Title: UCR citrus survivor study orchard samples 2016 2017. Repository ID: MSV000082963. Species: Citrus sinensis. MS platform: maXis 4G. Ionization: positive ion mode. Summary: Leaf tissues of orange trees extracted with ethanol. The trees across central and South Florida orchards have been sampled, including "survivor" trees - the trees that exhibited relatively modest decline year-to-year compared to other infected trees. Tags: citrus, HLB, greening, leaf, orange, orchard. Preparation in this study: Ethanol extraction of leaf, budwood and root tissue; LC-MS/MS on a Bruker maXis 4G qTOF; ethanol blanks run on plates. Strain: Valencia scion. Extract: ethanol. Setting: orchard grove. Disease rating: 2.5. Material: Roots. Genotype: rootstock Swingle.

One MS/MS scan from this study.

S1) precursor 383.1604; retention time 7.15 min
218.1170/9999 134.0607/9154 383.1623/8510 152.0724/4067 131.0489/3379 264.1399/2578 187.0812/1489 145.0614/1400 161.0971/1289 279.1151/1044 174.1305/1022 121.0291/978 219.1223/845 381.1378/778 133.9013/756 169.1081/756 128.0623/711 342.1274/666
Ion C21H23N2O5+, likely [M+H]+ of C21H22N2O5; structure open.
Peaks: 121.0291 C7H5O2+; 131.0489 C9H7O+; 134.0607 C8H8NO+; 145.0614 C5H9N2O3+; 161.0971 C11H13O+; 218.1170 C13H16NO2+; 264.1399 C18H18NO+; 279.1151 C17H15N2O2+; 383.1623 C21H23N2O5+ (precursor)
